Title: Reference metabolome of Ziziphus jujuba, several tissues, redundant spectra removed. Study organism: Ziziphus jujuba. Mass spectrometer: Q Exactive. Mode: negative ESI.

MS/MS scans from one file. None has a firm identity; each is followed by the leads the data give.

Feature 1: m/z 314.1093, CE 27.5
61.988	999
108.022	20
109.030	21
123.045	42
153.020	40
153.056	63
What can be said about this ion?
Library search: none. Ranked ion formulas (unconfirmed): C10H20NO10- (score 0.83, explains 95%). If C10H20NO10-: fragments: 153.056 C8H9O3-, 153.020 C7H5O4-, 123.045 C7H7O2-.

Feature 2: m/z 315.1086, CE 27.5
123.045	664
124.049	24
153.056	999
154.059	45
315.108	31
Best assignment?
Main product ions: 153.056 C8H9O3-, 123.045 C7H7O2-. Tentatively Cimidahurinine, OCCc1ccc(O)c(OC2OC(CO)C(O)C(O)C2O)c1 or a related isomer (C14H20O8, [M-H]-). Class: Organooxygen compounds. (p = 0.51).
Structure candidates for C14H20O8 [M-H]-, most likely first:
  2-Hydroxy-4-(2-hydroxyethyl)phenyl-beta-D-glucopyranoside, OCCc1ccc(OC2OC(CO)C(O)C(O)C2O)c(O)c1 10%
  Cimidahurinine, OCCc1ccc(O)c(OC2OC(CO)C(O)C(O)C2O)c1 5%
  something else 85%

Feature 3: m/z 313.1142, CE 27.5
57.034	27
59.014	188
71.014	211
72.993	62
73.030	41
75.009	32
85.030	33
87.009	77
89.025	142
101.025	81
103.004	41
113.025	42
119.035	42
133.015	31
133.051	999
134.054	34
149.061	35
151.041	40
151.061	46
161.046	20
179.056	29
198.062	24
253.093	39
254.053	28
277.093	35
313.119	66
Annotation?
Peaks explained: 133.051 C5H9O4-, 101.025 C4H5O3-, 89.025 C3H5O3-, 87.009 C3H3O3-, 71.014 C3H3O2-, 59.014 C2H3O2-. Ion formula probably C11H21O10-. (p = 0.81)

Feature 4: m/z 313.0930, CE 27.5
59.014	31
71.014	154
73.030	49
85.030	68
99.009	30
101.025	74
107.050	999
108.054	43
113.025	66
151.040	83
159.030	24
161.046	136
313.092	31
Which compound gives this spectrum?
Tentatively O=C(O)Cc1ccc(OC2OC(CO)C(O)C(O)C2O)cc1 or a related isomer (C14H18O8, [M-H]-). Class: Organooxygen compounds. (p = 0.51).
Structure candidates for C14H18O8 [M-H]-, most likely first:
  O=C(O)Cc1ccc(OC2OC(CO)C(O)C(O)C2O)cc1 26%
  something else 74%

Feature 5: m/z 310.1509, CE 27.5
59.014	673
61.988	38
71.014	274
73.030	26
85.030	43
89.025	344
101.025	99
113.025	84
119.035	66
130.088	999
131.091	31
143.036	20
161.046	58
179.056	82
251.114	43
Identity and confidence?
Ion formula probably C12H24NO8-. (p = 0.83)

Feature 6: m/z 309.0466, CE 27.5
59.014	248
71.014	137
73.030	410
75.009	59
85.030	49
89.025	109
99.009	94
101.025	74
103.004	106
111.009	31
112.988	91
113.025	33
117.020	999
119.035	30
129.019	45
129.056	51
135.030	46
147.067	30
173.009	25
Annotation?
Likely formula C10H14O11 ([M-H]-, ion C10H13O11-). (p = 0.75)

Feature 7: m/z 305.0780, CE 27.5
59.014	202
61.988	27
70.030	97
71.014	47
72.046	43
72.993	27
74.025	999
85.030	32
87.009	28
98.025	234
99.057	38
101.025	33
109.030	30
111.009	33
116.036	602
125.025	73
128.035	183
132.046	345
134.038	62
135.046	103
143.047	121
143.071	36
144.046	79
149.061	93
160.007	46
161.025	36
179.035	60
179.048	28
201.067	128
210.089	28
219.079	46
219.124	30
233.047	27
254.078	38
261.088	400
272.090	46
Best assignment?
Fragment formulas: 261.088 C13H13N2O4-, 116.036 C4H6NO3-, 74.025 C2H4NO2-. Likely formula C14H14N2O6 ([M-H]-, ion C14H13N2O6-). (p = 0.85)

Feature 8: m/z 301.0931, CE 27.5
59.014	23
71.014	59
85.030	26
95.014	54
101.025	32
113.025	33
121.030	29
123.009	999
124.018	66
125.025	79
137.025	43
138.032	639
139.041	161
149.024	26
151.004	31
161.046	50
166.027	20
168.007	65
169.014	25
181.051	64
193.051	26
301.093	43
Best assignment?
Fragment formulas: 181.051 C9H9O4-, 139.041 C7H7O3-, 125.025 C6H5O3-, 71.014 C3H3O2-. Tentatively Tachioside, COc1cc(OC2OC(CO)C(O)C(O)C2O)ccc1O or a related isomer (C13H18O8, [M-H]-). Class: Organooxygen compounds. (p = 0.51).
Structure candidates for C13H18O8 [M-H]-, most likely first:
  Tachioside, COc1cc(OC2OC(CO)C(O)C(O)C2O)ccc1O 18%
  Methoxybenzenediol + O-Hex, COc1cc(O)ccc1OC1OC(CO)C(O)C(O)C1O 5%
  something else 77%

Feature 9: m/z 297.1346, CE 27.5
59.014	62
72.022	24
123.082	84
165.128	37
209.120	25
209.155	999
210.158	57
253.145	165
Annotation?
Ion formula probably C15H21O6-. (p = 0.51)

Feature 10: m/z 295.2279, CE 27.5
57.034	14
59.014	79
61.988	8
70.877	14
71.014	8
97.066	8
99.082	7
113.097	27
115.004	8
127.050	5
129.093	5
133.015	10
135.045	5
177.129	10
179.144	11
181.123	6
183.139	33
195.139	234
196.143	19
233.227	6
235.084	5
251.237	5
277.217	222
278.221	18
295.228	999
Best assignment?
Fragment formulas: 277.217 C18H29O2-, 195.139 C12H19O2-, 183.139 C11H19O2-, 113.097 C7H13O-, 59.014 C2H3O2-, 57.034 C3H5O-. Tentatively the lipid FA 18:2;O (C18H32O3, [M-H]-). (p = 0.54)

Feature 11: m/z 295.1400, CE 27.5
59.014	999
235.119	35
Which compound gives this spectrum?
Likely formula C10H20O6 ([M+CH3COO]-, ion C12H23O8-). (p = 0.87)

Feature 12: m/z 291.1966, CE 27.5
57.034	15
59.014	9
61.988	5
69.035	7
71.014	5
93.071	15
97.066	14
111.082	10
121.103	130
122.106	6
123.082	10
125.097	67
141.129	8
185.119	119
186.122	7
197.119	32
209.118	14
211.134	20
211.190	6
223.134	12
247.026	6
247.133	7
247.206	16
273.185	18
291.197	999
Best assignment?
Fragment formulas: 185.119 C10H17O3-, 125.097 C8H13O-, 121.103 C9H13-. Probably FA 18:4;O, C18H28O3, as [M-H]-. (p = 0.81)

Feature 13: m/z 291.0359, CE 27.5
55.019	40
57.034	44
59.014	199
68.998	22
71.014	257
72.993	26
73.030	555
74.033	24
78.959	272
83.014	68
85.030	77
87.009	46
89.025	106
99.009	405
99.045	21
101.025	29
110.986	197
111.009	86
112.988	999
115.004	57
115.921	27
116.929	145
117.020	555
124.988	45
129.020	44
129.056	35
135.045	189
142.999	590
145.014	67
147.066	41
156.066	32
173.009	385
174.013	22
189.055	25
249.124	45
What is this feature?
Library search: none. Ranked ion formulas (unconfirmed): C10H11O10- (score 0.51, explains 86%). If right, neutral C10H12O10, [M-H]-. Fragments with one fitting formula: 173.009 C6H5O6-, 142.999 C5H3O5-, 117.020 C4H5O4-, 99.009 C4H3O3-, 73.030 C3H5O2-.

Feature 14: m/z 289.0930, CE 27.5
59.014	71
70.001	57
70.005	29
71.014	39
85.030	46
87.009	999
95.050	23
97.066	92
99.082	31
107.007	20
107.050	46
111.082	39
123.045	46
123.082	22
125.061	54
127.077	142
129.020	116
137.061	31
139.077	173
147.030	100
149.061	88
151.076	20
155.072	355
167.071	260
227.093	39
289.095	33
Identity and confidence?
Likely formula C12H18O8 ([M-H]-, ion C12H17O8-). (p = 0.84)

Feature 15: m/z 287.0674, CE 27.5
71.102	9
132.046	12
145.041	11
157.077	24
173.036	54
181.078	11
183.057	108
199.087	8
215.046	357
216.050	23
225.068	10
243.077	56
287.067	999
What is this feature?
Ion formula probably C14H11N2O5-. (p = 0.77)

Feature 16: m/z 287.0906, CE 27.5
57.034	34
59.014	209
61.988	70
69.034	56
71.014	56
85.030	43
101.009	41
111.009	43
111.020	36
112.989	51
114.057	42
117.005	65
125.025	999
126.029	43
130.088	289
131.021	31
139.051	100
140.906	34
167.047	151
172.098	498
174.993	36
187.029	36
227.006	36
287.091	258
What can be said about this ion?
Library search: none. No confident formula. Fragments with one fitting formula: 172.098 C8H14NO3-, 139.051 C6H7N2O2-, 130.088 C6H12NO2-, 125.025 C6H5O3-, 59.014 C2H3O2-.
